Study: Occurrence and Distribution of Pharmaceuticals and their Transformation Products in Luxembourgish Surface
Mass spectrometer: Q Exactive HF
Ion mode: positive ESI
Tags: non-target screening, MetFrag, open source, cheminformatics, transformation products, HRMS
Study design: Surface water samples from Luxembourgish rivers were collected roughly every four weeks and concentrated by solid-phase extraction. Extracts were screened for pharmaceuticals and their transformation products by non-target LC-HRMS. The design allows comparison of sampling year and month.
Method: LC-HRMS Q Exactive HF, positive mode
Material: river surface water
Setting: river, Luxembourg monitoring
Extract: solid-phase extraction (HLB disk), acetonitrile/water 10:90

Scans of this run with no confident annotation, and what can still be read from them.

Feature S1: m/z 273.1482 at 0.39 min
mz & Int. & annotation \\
69.034 & 26 & C4H5O+ \\
69.070 & 3 &  \\
91.054 & 4 & C7H7+ loss of C10H14O3 \\
95.086 & 3 &  \\
105.070 & 51 & C8H9+ loss of C9H12O3 \\
129.070 & 6 & C10H9+ loss of C7H12O3 \\
135.081 & 3 &  \\
143.086 & 31 & C11H11+ loss of C6H10O3 \\
155.086 & 4 &  \\
157.102 & 52 & C12H13+ loss of C5H8O3 \\
169.102 & 3 &  \\
171.081 & 5 & C12H11O+ loss of C5H10O2 \\
171.117 & 15 & C13H15+ loss of C4H6O3 \\
175.112 & 4 & C12H15O+ loss of C5H6O2 \\
185.096 & 3 &  \\
185.133 & 49 & C14H17+ loss of C3H4O3 \\
195.117 & 13 & C15H15+ loss of C2H6O3 \\
199.113 & 11 & C14H15O+ loss of C3H6O2 \\
202.912 & 22 &  \\
209.096 & 3 &  \\
213.128 & 100 & C15H17O+ loss of C2H4O2 \\
216.928 & 3 &  \\
220.923 & 12 &  \\
222.074 & 3 &  \\
227.107 & 22 & C15H15O2+ loss of C2H6O \\
227.180 & 14 &  \\
230.907 & 23 &  \\
237.163 & 3 &  \\
240.891 & 4 &  \\
241.123 & 46 & C16H17O2+ loss of CH4O \\
248.918 & 15 &  \\
255.118 & 3 &  \\
255.138 & 12 & C17H19O2+ loss of H2O \\
255.175 & 48 &  \\
258.902 & 51 &  \\
273.148 & 25 & C17H21O3+ precursor \\
Result: Tentative composition C17H21O3+. Confidence 0.80.

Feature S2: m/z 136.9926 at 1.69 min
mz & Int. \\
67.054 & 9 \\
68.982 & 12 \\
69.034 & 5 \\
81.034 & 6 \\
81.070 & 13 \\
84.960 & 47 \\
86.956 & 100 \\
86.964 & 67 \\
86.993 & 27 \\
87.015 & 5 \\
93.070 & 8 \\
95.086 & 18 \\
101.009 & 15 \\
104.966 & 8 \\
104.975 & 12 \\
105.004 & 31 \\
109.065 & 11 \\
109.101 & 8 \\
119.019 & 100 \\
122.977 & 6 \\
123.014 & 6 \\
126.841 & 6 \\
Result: Unassigned.

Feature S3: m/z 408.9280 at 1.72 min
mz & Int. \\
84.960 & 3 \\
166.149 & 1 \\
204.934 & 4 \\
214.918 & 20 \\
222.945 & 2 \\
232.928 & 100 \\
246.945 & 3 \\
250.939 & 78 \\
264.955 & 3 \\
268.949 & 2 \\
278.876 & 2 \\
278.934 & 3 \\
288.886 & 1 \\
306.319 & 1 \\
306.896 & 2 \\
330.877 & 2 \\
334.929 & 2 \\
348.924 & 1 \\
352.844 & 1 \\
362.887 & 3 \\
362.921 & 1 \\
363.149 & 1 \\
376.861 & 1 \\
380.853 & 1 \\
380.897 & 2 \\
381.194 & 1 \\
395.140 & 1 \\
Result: Likely inorganic or metal-containing ion. Confidence 0.80.

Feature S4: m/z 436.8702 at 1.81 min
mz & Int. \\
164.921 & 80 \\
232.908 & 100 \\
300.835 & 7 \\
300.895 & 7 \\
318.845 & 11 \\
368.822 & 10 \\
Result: Likely inorganic or metal-containing ion. Confidence 0.80.

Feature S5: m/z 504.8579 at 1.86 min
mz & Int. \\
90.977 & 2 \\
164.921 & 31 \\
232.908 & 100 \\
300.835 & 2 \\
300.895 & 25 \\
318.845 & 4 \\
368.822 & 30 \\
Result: Likely inorganic or metal-containing ion. Confidence 0.80.

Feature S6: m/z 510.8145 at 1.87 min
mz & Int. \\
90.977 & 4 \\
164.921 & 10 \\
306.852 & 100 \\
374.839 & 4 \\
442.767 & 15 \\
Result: Likely inorganic or metal-containing ion. Confidence 0.80.

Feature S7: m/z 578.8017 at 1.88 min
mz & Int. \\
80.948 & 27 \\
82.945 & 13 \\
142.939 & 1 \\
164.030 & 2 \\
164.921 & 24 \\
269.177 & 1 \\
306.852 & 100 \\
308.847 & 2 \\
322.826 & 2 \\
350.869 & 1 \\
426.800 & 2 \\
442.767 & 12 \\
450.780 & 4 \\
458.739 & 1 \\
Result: Likely inorganic or metal-containing ion. Confidence 0.65.

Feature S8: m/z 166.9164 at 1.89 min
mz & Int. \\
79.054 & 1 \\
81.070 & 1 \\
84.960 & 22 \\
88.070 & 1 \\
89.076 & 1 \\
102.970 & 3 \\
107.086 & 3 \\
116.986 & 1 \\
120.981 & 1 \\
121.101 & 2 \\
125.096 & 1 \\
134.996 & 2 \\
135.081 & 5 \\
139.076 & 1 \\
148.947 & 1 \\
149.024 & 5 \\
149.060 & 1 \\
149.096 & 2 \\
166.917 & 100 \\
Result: No confident match or formula.

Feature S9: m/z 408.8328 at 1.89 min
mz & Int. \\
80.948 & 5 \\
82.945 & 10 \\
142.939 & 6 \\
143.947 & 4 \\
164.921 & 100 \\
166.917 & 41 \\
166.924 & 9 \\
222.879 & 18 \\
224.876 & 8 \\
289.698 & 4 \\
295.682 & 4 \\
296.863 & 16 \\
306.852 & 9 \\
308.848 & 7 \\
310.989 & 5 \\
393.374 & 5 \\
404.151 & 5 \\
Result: Likely inorganic or metal-containing ion. Confidence 0.65.

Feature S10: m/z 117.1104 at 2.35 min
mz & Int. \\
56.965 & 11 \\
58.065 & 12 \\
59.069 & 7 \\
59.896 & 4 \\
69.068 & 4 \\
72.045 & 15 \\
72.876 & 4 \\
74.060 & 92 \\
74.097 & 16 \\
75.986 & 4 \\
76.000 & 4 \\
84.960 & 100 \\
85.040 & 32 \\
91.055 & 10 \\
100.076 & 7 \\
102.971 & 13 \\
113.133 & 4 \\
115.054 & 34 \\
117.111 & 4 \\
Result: Tentative composition C6H14NO+. The selected precursor is its M+1 isotope peak.

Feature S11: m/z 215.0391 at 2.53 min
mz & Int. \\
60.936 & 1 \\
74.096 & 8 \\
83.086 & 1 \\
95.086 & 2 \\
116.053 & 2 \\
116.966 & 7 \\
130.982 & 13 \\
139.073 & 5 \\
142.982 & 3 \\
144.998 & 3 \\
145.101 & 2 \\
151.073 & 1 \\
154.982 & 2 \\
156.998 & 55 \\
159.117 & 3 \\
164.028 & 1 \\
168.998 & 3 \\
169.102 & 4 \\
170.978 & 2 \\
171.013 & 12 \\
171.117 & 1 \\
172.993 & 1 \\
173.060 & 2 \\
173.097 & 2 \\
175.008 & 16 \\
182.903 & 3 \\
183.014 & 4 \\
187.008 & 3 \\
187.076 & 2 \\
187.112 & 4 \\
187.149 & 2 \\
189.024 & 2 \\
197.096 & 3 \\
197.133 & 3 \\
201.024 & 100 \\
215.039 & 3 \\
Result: Ranked ion formulas (unconfirmed): C10H7N4S+ 0.23.

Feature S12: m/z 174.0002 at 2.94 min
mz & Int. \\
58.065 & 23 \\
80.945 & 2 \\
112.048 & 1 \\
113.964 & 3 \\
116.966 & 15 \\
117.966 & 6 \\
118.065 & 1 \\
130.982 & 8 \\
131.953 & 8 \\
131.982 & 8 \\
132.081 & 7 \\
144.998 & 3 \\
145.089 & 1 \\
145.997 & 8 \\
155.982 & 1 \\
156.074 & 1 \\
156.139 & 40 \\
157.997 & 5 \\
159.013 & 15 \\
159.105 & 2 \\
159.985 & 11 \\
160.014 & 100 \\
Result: Not annotated.

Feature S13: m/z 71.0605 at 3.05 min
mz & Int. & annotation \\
53.003 & 2 &  \\
53.039 & 2 &  \\
54.034 & 82 & C3H4N+ loss of NH3 \\
56.965 & 5 &  \\
57.797 & 2 &  \\
67.243 & 1 &  \\
71.061 & 100 & C3H7N2+ precursor \\
Result: [M+H]+ of C3H6N2; a weak lead is Aminopropionitrile, N#CCCN or something close to it. Class: Organonitrogen compounds. Confidence 0.51.
Structure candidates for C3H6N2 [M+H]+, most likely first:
  Aminopropionitrile, N#CCCN, p=0.47
  not listed, p=0.53

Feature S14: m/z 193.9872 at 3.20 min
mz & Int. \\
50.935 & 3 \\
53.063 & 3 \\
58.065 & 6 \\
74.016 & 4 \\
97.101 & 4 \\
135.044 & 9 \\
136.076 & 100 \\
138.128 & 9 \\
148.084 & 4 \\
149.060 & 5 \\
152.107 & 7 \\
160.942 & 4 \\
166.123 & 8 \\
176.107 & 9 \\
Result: Not annotated.

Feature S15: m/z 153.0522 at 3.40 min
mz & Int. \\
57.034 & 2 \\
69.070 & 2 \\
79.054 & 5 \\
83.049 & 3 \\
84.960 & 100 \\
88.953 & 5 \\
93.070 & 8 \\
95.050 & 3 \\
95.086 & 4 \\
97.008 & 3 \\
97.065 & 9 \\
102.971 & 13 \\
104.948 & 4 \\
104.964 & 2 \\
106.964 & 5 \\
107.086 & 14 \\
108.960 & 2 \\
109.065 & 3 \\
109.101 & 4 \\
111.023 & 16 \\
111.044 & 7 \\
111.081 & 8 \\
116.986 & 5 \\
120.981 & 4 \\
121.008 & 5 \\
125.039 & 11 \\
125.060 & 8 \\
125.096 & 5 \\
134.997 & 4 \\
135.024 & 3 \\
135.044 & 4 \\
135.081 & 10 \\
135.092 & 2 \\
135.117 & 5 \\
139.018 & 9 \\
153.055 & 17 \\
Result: Tentative composition C6H10NaO3+. Another ion of the same compound would help confirm this. Some main peaks are unassigned, so the spectrum may be mixed.
